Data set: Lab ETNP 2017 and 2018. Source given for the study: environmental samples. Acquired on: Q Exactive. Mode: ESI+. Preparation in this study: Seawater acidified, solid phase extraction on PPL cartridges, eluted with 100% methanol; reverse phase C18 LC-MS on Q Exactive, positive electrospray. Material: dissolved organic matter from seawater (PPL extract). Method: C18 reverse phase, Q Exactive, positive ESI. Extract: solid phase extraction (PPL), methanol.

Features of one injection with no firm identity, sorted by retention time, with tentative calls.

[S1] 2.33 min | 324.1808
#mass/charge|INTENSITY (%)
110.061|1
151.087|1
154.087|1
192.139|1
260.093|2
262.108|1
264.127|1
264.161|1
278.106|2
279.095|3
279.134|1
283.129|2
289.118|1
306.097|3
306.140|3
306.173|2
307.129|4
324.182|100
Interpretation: Best ion formula, uncertain: C17H26NO5+. A better scan would help confirm this.

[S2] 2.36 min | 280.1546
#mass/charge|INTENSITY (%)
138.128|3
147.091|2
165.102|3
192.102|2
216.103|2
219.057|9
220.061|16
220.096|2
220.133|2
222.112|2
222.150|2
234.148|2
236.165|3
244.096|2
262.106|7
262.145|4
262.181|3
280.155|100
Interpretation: Best ion formula, uncertain: C15H22NO4+.

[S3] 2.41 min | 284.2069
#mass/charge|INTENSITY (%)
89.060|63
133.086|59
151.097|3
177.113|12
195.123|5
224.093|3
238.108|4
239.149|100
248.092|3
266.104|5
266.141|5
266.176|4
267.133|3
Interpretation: [M+NH4]+ of C12H26O6; best candidate, uncertain: 3,6,9,12,15-Pentaoxaheptadecan-1-ol, CCOCCOCCOCCOCCOCCO. (p = 0.53).
Ranked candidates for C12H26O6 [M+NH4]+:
- 0.53 3,6,9,12,15-Pentaoxaheptadecan-1-ol, CCOCCOCCOCCOCCOCCO
- 0.47 other
Peak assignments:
- m/z 89.060 C4H9O2+
- m/z 133.086 C6H13O3+
- m/z 195.123 C8H19O5+
- m/z 239.149 C10H23O6+

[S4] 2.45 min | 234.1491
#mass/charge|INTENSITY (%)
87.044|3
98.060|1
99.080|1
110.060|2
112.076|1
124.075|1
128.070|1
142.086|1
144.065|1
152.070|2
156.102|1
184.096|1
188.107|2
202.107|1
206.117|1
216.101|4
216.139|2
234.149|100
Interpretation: Best ion formula, uncertain: C14H20NO2+. (p = 0.81).
Peak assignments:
- m/z 87.044 C4H7O2+
- m/z 98.060 C5H8NO+
- m/z 99.080 C6H11O+
- m/z 110.060 C6H8NO+
- m/z 112.076 C6H10NO+
- m/z 124.075 C7H10NO+
- m/z 128.070 C6H10NO2+
- m/z 142.086 C7H12NO2+
- m/z 152.070 C8H10NO2+
- m/z 156.102 C8H14NO2+
- m/z 188.107 C12H14NO+
- m/z 206.117 C12H16NO2+
- m/z 216.139 C14H18NO+
- m/z 234.149 precursor

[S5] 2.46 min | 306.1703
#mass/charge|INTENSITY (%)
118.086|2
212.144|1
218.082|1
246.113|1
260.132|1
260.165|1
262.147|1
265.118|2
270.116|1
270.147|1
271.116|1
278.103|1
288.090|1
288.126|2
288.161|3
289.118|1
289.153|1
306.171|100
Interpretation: Best ion formula, uncertain: C17H24NO4+.

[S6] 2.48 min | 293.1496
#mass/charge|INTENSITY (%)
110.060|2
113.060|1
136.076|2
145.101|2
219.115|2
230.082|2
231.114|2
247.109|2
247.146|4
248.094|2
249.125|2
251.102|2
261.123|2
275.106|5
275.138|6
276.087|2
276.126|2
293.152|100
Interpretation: Mass differences fit CH4O to 261.123, C3H6 to 251.102, C2H6O to 247.109. Low-mass fragments fit 145.101 C11H13+, 113.060 C6H9O2+, 110.060 C6H8NO+.

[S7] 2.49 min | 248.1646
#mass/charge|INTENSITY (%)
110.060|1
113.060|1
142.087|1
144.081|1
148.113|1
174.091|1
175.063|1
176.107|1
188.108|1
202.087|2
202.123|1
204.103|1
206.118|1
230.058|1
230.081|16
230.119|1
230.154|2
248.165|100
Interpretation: Composition C15H22NO2+; not identified further. A better scan would help confirm this.

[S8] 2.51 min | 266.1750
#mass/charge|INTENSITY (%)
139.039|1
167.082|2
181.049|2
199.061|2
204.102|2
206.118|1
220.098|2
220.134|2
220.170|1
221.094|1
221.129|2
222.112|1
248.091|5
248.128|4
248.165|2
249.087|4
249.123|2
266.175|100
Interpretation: Composition C15H24NO3+; not identified further.

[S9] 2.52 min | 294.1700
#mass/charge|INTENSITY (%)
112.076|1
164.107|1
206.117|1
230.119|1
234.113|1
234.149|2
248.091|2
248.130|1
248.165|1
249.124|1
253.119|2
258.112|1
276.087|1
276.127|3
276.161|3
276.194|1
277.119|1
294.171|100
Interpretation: Best ion formula, uncertain: C16H24NO4+. (p = 0.57).
Peak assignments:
- m/z 112.076 C6H10NO+
- m/z 164.107 C10H14NO+
- m/z 206.117 C12H16NO2+
- m/z 234.113 C13H16NO3+
- m/z 234.149 C14H20NO2+
- m/z 248.165 C15H22NO2+
- m/z 294.171 precursor

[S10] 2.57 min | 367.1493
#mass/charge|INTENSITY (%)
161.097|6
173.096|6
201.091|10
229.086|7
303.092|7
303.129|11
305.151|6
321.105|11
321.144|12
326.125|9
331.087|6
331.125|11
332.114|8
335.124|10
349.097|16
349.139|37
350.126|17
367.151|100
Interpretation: Composition C17H23N2O7+; not identified further. A better scan would help confirm this. (p = 0.92).
Peak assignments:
- m/z 161.097 C11H13O+
- m/z 173.096 C12H13O+
- m/z 201.091 C13H13O2+
- m/z 229.086 C14H13O3+
- m/z 321.144 C16H21N2O5+
- m/z 332.114 C17H18NO6+
- m/z 335.124 C16H19N2O6+
- m/z 349.139 C17H21N2O6+
- m/z 367.151 precursor

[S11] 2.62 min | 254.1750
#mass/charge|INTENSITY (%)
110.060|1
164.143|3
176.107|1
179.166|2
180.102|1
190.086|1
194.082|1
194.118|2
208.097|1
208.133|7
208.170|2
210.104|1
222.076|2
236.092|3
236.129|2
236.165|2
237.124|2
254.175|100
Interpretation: Best ion formula, uncertain: C14H24NO3+. (p = 0.88).
Peak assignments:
- m/z 110.060 C6H8NO+
- m/z 164.143 C11H18N+
- m/z 176.107 C11H14NO+
- m/z 180.102 C10H14NO2+
- m/z 194.118 C11H16NO2+
- m/z 208.133 C12H18NO2+
- m/z 208.170 C13H22NO+
- m/z 236.165 C14H22NO2+
- m/z 254.175 precursor

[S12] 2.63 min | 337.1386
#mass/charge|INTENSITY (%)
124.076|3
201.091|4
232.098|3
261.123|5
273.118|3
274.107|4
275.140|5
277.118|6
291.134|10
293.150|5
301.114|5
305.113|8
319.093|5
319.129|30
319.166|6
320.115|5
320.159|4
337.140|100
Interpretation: Best ion formula, uncertain: C16H21N2O6+. (p = 0.90).
Peak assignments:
- m/z 124.076 C7H10NO+
- m/z 201.091 C13H13O2+
- m/z 232.098 C13H14NO3+
- m/z 261.123 C14H17N2O3+
- m/z 274.107 C15H16NO4+
- m/z 277.118 C14H17N2O4+
- m/z 291.134 C15H19N2O4+
- m/z 293.150 C15H21N2O4+
- m/z 305.113 C15H17N2O5+
- m/z 319.129 C16H19N2O5+
- m/z 337.140 precursor

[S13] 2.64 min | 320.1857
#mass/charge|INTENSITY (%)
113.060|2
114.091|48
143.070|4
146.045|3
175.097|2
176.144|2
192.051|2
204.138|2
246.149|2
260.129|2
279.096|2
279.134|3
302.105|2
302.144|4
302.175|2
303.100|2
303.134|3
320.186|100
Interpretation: Ion C18H26NO4+, likely [M+H]+ of C18H25NO4; structure open. A better scan would help confirm this. (p = 0.79).
Peak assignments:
- m/z 113.060 C6H9O2+
- m/z 114.091 C6H12NO+
- m/z 143.070 C7H11O3+
- m/z 146.045 C5H8NO4+
- m/z 176.144 C12H18N+
- m/z 302.175 C18H24NO3+
- m/z 320.186 precursor

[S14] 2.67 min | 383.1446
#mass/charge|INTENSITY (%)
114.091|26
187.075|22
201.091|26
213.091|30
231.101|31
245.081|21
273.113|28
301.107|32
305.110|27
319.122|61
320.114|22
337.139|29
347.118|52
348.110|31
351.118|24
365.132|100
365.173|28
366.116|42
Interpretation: Mass differences fit CH4O to 351.118, CH2O2 to 337.139. Low-mass fragments fit 114.091 C6H12NO+.

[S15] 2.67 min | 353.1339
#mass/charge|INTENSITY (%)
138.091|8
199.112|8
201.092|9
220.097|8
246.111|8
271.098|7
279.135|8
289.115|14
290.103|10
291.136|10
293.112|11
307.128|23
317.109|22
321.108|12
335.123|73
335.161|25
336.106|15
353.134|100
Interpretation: Best ion formula, uncertain: C16H21N2O7+.
